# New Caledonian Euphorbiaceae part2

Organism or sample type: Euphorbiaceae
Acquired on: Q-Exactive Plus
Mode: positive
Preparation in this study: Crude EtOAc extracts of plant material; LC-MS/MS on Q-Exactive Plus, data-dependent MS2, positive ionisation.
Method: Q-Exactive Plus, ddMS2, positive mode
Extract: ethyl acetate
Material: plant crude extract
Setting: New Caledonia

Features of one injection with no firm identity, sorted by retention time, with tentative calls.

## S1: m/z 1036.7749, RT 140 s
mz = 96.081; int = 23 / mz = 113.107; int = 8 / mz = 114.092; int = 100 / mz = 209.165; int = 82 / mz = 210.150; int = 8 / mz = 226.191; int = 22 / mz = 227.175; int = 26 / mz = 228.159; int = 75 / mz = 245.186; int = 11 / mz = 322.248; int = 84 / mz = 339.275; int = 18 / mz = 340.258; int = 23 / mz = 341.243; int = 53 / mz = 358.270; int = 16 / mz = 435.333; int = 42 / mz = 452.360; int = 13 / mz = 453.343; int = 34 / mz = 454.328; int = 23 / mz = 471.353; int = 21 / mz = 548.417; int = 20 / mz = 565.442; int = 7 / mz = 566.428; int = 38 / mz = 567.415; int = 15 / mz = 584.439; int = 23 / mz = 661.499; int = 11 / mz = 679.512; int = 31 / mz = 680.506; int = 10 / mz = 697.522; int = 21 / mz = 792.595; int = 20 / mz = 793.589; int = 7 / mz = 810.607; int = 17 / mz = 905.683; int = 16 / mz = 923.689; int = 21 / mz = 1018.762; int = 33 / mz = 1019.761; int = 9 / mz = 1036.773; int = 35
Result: By mass alone: 114.092 C6H12NO+, 113.107 C6H13N2+, 96.081 C6H10N+.

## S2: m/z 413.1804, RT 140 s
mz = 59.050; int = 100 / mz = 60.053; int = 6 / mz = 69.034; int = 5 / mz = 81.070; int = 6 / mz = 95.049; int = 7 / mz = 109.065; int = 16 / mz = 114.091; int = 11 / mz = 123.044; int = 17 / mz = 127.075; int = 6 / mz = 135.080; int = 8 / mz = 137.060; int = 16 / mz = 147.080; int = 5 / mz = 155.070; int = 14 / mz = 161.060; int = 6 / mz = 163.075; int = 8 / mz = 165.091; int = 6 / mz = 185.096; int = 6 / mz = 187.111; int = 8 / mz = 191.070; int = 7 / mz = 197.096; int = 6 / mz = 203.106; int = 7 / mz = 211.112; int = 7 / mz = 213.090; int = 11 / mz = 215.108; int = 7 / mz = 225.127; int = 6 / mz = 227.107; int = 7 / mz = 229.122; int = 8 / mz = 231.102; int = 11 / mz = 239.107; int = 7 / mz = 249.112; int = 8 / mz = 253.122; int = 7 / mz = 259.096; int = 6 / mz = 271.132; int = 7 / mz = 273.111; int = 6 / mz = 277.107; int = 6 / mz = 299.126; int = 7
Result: By mass alone: 155.070 C8H11O3+, 147.080 C10H11O+, 135.080 C9H11O+, 127.075 C7H11O2+, 123.044 C7H7O2+, 114.091 C6H12NO+, 109.065 C7H9O+, 95.049 C6H7O+, 81.070 C6H9+, 69.034 C4H5O+.

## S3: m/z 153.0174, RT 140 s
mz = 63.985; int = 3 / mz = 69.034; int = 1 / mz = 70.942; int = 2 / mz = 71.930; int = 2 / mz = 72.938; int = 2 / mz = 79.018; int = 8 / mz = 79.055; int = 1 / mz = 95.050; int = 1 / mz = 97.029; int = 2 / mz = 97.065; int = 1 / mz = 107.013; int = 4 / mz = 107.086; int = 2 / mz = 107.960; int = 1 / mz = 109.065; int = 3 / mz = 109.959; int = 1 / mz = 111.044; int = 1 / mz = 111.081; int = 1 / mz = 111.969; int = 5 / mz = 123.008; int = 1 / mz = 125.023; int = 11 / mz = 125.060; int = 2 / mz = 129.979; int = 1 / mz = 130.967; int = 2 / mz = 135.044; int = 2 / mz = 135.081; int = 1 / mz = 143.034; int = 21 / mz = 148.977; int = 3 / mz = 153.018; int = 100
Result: By mass alone: 125.023 C6H5O3+, 97.029 C5H5O2+, 79.018 C5H3O+.

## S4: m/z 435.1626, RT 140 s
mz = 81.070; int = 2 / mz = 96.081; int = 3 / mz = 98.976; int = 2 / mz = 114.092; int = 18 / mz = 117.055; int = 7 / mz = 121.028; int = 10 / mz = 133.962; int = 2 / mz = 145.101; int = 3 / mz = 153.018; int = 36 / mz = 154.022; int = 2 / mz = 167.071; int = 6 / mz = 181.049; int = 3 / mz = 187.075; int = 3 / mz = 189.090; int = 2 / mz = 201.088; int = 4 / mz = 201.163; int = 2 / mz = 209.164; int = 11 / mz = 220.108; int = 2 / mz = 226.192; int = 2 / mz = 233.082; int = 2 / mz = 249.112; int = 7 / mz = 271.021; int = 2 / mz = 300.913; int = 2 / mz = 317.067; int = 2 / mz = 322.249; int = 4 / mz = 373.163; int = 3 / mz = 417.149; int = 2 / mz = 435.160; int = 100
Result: By mass alone: 167.071 C9H11O3+, 145.101 C11H13+, 121.028 C7H5O2+, 117.055 C5H9O3+, 114.092 C6H12NO+, 96.081 C6H10N+, 81.070 C6H9+.

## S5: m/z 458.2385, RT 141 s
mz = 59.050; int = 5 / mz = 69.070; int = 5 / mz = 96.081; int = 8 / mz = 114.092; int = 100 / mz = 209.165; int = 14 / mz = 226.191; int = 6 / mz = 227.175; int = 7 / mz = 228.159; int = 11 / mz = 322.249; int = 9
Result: By mass alone: 114.092 C6H12NO+, 96.081 C6H10N+, 59.050 C3H7O+.

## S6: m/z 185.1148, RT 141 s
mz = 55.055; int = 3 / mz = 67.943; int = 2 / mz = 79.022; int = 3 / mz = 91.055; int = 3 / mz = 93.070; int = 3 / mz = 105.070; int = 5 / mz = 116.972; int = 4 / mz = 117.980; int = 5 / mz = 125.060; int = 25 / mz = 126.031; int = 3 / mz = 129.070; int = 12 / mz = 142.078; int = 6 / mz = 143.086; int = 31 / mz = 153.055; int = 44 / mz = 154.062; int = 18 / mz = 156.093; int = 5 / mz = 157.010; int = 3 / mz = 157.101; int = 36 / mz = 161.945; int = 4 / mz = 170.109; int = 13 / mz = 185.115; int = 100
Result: By mass alone: 125.060 C7H9O2+.

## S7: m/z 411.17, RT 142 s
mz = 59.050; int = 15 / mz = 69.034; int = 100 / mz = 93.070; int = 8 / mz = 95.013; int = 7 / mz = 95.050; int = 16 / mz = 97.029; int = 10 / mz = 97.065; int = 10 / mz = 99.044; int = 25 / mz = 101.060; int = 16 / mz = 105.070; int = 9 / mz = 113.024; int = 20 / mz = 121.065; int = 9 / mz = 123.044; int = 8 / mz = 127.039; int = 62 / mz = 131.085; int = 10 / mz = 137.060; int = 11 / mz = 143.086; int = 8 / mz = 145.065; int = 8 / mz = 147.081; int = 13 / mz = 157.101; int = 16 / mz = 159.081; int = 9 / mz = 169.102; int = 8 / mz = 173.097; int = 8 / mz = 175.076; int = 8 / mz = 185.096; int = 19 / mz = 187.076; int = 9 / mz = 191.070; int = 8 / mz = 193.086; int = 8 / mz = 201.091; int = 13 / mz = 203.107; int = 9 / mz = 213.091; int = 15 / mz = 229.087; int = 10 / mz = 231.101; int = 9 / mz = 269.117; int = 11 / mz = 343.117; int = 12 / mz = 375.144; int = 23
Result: By mass alone: 169.102 C13H13+, 157.101 C12H13+, 143.086 C11H11+, 131.085 C10H11+, 127.039 C6H7O3+, 123.044 C7H7O2+, 121.065 C8H9O+, 113.024 C5H5O3+, 105.070 C8H9+, 101.060 C5H9O2+, 99.044 C5H7O2+, 97.065 C6H9O+, 97.029 C5H5O2+, 95.050 C6H7O+, 95.013 C5H3O2+, 93.070 C7H9+.

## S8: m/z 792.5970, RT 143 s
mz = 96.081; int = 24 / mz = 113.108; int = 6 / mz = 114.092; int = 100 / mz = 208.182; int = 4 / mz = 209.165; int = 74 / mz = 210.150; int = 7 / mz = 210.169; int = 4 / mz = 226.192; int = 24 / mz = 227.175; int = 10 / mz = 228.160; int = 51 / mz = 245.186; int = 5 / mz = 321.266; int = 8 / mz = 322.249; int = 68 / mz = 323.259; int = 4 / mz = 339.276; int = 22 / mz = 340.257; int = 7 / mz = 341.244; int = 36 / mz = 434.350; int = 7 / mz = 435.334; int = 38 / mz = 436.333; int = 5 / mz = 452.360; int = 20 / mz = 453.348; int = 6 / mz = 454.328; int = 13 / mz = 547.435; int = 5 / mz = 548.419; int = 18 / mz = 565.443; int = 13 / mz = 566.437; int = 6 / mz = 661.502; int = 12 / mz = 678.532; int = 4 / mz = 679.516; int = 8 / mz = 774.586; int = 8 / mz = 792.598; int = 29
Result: By mass alone: 114.092 C6H12NO+, 113.108 C6H13N2+, 96.081 C6H10N+.

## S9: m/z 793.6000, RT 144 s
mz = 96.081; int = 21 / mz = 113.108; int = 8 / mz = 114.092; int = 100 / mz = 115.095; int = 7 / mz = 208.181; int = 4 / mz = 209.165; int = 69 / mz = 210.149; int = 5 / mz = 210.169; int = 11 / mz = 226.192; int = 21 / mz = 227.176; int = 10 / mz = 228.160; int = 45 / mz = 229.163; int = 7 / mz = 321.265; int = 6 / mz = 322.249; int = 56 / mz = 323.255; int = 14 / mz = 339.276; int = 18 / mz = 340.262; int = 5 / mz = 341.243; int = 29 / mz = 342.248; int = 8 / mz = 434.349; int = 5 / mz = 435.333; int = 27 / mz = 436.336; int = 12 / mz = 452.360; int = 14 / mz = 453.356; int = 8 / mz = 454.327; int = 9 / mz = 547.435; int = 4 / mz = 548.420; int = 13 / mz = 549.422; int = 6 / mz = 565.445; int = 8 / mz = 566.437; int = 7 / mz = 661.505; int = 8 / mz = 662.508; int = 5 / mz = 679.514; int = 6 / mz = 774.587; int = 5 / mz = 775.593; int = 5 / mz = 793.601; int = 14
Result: By mass alone: 114.092 C6H12NO+, 113.108 C6H13N2+, 96.081 C6H10N+.

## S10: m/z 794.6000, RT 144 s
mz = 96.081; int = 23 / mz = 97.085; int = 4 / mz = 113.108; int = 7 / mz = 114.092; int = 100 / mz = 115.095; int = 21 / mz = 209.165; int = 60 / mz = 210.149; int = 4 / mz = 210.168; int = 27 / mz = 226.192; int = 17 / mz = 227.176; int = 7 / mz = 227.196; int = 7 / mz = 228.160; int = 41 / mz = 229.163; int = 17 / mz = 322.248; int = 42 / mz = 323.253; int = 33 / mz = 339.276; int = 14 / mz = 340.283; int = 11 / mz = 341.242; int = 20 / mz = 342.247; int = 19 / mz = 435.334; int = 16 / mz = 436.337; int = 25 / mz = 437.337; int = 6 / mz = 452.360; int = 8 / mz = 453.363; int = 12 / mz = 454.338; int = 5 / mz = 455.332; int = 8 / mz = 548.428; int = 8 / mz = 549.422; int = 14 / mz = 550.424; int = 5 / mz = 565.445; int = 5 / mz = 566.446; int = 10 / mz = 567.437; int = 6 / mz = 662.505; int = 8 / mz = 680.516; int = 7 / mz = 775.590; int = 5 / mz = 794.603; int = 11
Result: By mass alone: 114.092 C6H12NO+, 113.108 C6H13N2+, 96.081 C6H10N+.

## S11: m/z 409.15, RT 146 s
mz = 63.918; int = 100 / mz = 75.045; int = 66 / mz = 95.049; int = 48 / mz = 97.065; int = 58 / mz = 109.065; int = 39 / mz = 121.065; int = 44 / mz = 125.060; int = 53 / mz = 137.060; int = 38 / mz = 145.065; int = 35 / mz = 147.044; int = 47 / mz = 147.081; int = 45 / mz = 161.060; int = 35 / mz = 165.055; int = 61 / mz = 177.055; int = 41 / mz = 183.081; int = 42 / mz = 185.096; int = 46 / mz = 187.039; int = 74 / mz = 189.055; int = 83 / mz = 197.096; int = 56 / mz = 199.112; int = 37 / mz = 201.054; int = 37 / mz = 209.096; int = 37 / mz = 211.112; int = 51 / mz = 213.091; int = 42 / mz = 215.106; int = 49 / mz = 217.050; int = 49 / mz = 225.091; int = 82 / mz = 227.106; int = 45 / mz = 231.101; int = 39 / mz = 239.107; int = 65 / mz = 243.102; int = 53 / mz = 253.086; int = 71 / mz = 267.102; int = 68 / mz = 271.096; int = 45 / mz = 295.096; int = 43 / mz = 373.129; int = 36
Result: Reads as calcium adduct ion (CaC14H29N2O9+).

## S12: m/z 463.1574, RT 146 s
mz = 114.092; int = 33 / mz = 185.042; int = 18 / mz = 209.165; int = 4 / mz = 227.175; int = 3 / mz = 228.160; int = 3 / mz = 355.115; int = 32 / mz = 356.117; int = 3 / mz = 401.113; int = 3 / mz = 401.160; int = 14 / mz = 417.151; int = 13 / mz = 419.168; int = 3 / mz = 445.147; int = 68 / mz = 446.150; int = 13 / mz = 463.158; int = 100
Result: By mass alone: 114.092 C6H12NO+.

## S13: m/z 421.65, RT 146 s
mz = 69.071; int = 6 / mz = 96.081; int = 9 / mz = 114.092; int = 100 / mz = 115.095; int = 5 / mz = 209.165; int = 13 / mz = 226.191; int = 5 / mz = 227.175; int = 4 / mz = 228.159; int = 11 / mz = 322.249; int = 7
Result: By mass alone: 114.092 C6H12NO+, 96.081 C6H10N+.

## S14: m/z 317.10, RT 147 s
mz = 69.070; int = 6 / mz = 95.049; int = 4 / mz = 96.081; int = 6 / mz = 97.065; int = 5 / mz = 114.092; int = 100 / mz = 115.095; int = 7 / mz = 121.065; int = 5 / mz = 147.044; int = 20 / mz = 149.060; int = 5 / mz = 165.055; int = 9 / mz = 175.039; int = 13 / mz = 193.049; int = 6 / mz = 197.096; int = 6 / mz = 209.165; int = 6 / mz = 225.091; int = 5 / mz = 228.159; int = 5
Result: By mass alone: 114.092 C6H12NO+, 96.081 C6H10N+, 69.070 C5H9+.

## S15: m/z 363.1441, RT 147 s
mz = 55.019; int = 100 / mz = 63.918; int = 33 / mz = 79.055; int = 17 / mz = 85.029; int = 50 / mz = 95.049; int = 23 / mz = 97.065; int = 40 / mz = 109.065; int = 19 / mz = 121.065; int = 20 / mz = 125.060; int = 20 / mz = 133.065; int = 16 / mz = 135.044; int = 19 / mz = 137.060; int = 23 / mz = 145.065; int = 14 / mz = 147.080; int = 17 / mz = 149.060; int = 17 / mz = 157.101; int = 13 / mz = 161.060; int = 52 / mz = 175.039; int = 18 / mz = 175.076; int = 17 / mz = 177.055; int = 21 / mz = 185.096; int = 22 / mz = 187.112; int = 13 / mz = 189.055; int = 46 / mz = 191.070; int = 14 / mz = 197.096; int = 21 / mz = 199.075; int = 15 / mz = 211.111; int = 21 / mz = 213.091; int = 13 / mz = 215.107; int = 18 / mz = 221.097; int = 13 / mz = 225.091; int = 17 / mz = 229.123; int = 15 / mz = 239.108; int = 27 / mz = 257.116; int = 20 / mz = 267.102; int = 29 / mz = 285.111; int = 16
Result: By mass alone: 157.101 C12H13+, 125.060 C7H9O2+, 121.065 C8H9O+, 109.065 C7H9O+, 97.065 C6H9O+, 95.049 C6H7O+, 85.029 C4H5O2+, 79.055 C6H7+.

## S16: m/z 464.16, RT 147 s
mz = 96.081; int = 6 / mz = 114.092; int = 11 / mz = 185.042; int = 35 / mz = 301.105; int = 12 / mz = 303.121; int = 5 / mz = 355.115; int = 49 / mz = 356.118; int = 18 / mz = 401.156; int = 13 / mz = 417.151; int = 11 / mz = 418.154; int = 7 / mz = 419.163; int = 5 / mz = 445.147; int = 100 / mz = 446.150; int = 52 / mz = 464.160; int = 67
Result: C21H28NaO10+; most likely C21H28O10 as [M+Na]+. No structure assigned. What was isolated is the M+1 isotope of that ion.
